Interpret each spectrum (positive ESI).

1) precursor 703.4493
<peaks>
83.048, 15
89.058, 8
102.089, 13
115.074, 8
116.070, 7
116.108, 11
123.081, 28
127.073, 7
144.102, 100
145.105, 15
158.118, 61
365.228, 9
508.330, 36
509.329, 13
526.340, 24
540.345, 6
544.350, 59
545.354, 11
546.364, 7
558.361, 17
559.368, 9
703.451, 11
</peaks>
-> Low-mass fragments fit 158.118 C8H16NO2+, 123.081 C8H11O+, 116.108 C6H14NO+, 116.070 C5H10NO2+, 89.058 C4H9O2+. No confident formula. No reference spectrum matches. Retention time: 255 s.

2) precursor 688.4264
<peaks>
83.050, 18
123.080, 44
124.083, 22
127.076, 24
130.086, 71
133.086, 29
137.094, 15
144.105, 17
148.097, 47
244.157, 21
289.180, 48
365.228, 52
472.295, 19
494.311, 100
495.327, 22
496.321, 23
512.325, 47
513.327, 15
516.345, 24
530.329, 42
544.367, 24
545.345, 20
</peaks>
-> Ion formula probably C35H62NO12+. Confidence 0.85. Retention time: 255 s.
Peaks: 83.050 C5H7O+; 123.080 C8H11O+; 127.076 C7H11O2+; 130.086 C6H12NO2+; 133.086 C6H13O3+; 148.097 C6H14NO3+; 289.180 C18H25O3+; 365.228 C28H29+; 494.311 C27H44NO7+; 495.327 C28H47O7+; 530.329 C27H48NO9+; 544.367 C25H54NO11+; 545.345 C32H49O7+

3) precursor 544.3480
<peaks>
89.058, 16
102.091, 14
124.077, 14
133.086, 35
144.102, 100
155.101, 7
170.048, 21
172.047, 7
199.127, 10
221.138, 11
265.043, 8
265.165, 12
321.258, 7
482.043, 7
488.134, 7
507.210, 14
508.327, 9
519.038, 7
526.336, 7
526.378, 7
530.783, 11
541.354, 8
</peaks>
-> Ion formula probably C28H50NO9+. Confidence 0.81. Retention time: 256 s.
Peaks: 102.091 C5H12NO+; 133.086 C6H13O3+; 144.102 C7H14NO2+; 221.138 C10H21O5+; 265.165 C12H25O6+; 508.327 C28H46NO7+ (loss of 2 H2O); 526.336 C28H48NO8+ (loss of H2O)

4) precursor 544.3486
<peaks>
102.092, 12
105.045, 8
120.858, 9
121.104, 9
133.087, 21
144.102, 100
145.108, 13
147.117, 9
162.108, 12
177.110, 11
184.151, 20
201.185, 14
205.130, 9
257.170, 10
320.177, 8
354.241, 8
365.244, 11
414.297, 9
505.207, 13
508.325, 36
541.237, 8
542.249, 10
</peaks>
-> Ion formula probably C28H50NO9+. Confidence 0.66. Retention time: 257 s.
Peaks: 133.087 C9H11N+•; 144.102 C7H14NO2+; 147.117 C11H15+; 201.185 C12H25O2+; 508.325 C28H46NO7+ (loss of 2 H2O)

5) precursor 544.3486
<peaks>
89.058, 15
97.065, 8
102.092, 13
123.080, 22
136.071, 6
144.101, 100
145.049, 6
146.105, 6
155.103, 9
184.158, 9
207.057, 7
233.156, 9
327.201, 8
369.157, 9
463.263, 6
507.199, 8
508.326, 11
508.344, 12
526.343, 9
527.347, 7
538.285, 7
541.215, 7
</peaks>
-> Ion formula probably C28H50NO9+. Confidence 0.81. Retention time: 259 s.
Peaks: 97.065 C6H9O+; 102.092 C5H12NO+; 123.080 C8H11O+; 144.101 C7H14NO2+; 145.049 C6H9O4+; 327.201 C14H31O8+; 508.326 C28H46NO7+ (loss of 2 H2O)

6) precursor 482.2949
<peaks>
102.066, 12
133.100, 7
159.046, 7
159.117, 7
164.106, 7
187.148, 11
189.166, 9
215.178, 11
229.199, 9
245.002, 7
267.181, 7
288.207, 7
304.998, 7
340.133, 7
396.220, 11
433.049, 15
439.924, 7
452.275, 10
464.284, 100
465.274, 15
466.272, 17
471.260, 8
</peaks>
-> Mass differences fit H2O to 464.284. Low-mass fragments fit 159.117 C12H15+, 133.100 C10H13+. Formula candidates: C26H44NO5S+ 0.42. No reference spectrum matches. Retention time: 259 s.

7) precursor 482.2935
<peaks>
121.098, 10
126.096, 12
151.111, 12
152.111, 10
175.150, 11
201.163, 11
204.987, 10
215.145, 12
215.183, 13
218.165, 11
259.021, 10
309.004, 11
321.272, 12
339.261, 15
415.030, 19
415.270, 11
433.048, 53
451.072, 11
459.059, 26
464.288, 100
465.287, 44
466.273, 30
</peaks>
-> Ion formula probably C26H44NO5S+. This ion alone may not settle the call. Retention time: 261 s.

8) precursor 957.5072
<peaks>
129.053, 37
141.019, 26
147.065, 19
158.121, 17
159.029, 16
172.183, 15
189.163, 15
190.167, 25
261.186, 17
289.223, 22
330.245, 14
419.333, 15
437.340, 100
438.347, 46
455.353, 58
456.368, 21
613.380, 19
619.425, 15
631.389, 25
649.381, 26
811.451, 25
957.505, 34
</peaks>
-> Ion C48H77O19+, likely [M+H]+ of C48H76O19; structure open. Confidence 0.84. Retention time: 261 s.
Possible structures for C48H76O19 [M+H]+ (probability): CC1OC(OC2C(OC3C(OC4CCC5(C)C(CCC6(C)C5C(=O)C=C5C7CC(C)(C)CC(O)C7(C)CCC56C)C4(C)CO)OC(C(=O)O)C(O)C3O)OC(CO)C(O)C2O)C(O)C(O)C1O (7%); CC1OC(OC2C(OC3C(OC4CCC5(C)C(CCC6(C)C5CC=C5C7CC(C)(C)CC(O)C7(C)CC(=O)C56C)C4(C)CO)OC(C(=O)O)C(O)C3O)OC(CO)C(O)C2O)C(O)C(O)C1O (5%); something else (88%)
Peaks: 147.065 C6H11O4+; 159.029 C6H7O5+; 189.163 C14H21+; 261.186 C17H25O2+; 437.340 C30H45O2+; 438.347 C30H46O2+•; 455.353 C30H47O3+; 613.380 C29H57O13+; 631.389 C29H59O14+; 649.381 C32H57O13+; 811.451 C42H67O15+; 957.505 precursor

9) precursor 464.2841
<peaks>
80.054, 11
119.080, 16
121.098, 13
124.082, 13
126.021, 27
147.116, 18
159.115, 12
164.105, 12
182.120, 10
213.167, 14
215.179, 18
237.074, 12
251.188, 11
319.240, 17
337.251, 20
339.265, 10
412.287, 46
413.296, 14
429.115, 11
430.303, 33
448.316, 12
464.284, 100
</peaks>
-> Low-mass fragments fit 147.116 C11H15+, 119.080 C4H11N2O2+. No confident formula. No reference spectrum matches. Retention time: 264 s.

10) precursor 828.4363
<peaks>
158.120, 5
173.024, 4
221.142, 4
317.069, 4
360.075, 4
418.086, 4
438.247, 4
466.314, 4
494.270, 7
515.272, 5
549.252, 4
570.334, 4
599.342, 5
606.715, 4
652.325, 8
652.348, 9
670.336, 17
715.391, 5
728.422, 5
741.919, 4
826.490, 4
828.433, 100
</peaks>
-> Ion formula probably C41H66NO16+. A better scan would help confirm this. Confidence 0.70. Retention time: 265 s.
Peaks: 317.069 C9H17O12+; 360.075 C10H18NO13+; 438.247 C23H36NO7+; 466.314 C26H44NO6+; 549.252 C25H41O13+; 599.342 C31H51O11+; 652.325 C30H52O15+•; 652.348 C34H52O12+•; 670.336 C30H54O16+•; 728.422 C37H62NO13+; 828.433 precursor

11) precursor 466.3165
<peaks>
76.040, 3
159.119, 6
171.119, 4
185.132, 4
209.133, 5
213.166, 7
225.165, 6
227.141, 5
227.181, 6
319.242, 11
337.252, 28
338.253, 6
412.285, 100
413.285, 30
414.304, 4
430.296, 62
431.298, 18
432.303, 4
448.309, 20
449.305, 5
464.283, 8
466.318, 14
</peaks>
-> Composition C26H44NO6+; not identified further. A better scan would help confirm this. Confidence 0.97. Retention time: 266 s.
Peaks: 185.132 C14H17+; 209.133 C16H17+; 319.242 C24H31+; 337.252 C24H33O+; 412.285 C26H38NO3+ (loss of 3 H2O); 430.296 C26H40NO4+ (loss of 2 H2O); 466.318 precursor

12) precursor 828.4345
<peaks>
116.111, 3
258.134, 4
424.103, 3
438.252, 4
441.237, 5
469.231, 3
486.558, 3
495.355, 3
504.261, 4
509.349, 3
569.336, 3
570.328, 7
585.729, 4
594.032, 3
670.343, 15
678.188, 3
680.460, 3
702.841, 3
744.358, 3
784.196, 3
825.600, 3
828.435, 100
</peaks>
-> Ion formula probably C41H66NO16+. A better scan would help confirm this. Confidence 0.62. Retention time: 266 s.
Peaks: 258.134 C12H20NO5+; 424.103 C22H18NO8+; 438.252 C31H34O2+•; 441.237 C22H35NO8+•; 469.231 C23H35NO9+•; 495.355 C28H49NO6+•; 570.328 C29H48NO10+; 670.343 C33H52NO13+; 744.358 C39H54NO13+ (loss of C2H12O3); 828.435 precursor

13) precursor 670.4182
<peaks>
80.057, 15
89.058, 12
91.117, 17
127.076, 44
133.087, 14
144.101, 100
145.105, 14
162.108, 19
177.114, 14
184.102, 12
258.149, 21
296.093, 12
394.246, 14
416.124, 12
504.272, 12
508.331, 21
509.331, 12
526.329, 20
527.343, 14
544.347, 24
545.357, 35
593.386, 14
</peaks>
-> Ion formula probably C35H60NO11+. A better scan would help confirm this. Confidence 0.79. Retention time: 266 s.
Peaks: 127.076 C7H11O2+; 133.087 C6H13O3+; 144.101 C7H14NO2+; 177.114 C11H15NO+•; 258.149 C16H20NO2+; 296.093 C17H14NO4+; 509.331 C25H49O10+; 526.329 C32H46O6+•; 527.343 C25H51O11+; 544.347 C28H50NO9+; 545.357 C28H51NO9+•; 593.386 C30H57O11+ (loss of C5H3N)

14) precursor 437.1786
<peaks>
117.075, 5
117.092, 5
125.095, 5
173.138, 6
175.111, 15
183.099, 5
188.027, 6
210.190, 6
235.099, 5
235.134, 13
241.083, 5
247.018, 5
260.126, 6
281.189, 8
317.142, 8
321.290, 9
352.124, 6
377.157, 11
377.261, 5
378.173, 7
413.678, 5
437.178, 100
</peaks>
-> Ion formula probably C20H30NaO9+. Retention time: 266 s.

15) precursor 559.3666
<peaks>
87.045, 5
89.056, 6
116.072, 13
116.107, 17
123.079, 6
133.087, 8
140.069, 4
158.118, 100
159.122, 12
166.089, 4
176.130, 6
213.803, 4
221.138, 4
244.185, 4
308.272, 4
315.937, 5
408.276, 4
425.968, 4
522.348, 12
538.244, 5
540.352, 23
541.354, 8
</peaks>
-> Low-mass fragments fit 158.118 C8H16NO2+, 116.107 C6H14NO+. No confident formula. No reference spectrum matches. Retention time: 267 s.

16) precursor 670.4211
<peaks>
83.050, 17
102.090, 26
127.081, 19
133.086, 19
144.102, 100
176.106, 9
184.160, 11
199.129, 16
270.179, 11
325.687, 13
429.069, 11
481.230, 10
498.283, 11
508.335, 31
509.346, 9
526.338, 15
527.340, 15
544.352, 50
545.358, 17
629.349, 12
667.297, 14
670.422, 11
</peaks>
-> Low-mass fragments fit 144.102 C7H14NO2+, 83.050 C5H7O+. No confident formula. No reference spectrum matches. Retention time: 267 s.

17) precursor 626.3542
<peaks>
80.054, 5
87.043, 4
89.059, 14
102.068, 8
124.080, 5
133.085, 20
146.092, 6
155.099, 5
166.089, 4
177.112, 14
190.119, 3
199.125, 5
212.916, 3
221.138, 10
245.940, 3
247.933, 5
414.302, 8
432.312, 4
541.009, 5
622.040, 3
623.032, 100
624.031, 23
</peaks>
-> Ion formula probably C32H52NO11+. A better scan would help confirm this. Some main peaks are unassigned, so the spectrum may be mixed. Retention time: 268 s.

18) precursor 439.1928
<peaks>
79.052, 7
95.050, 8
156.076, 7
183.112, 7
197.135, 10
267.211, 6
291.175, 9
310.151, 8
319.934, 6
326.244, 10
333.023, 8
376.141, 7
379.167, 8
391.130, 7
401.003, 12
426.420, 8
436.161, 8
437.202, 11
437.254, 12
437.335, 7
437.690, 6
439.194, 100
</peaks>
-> Ion formula probably C20H32NaO9+. A better scan would help confirm this. Retention time: 268 s.

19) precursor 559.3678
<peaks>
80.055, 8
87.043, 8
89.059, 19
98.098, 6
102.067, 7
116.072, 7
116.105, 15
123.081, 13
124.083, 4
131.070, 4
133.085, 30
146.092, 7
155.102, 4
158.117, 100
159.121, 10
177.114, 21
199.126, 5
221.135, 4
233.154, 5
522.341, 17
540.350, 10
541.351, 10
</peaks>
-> Low-mass fragments fit 123.081 C8H11O+, 89.059 C4H9O2+, 87.043 C4H7O2+. No confident formula. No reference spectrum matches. Retention time: 270 s.

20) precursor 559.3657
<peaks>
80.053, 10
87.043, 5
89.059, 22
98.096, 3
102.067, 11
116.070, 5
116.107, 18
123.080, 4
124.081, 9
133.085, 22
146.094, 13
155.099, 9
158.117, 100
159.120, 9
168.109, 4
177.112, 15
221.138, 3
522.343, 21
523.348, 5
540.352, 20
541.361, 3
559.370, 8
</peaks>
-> Low-mass fragments fit 116.070 C5H10NO2+, 89.059 C4H9O2+, 87.043 C4H7O2+. No confident formula. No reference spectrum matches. Retention time: 271 s.

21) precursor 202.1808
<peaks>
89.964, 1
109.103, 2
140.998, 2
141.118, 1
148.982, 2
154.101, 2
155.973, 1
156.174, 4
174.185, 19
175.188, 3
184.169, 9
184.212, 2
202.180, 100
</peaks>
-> Ion C11H24NO2+, likely [M+H]+ of C11H23NO2; structure open. A better scan would help confirm this. Confidence 0.82. Retention time: 273 s.
Peaks: 156.174 C10H22N+ (loss of CH2O2); 174.185 C10H24NO+ (loss of CO); 184.169 C11H22NO+ (loss of H2O); 202.180 precursor

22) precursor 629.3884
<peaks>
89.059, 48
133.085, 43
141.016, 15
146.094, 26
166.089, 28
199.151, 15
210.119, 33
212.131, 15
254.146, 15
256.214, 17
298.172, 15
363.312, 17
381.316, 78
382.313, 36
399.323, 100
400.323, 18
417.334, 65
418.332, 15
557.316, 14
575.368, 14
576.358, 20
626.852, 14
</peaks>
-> Ion formula probably C33H57O11+. This ion alone may not settle the call. Retention time: 273 s.

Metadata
Organism: Homo sapiens
Acquired on: maXis
Study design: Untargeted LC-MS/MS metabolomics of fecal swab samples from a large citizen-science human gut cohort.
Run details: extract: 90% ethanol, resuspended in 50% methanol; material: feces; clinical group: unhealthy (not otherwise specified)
Study: AmericanGut3K dataset
MassIVE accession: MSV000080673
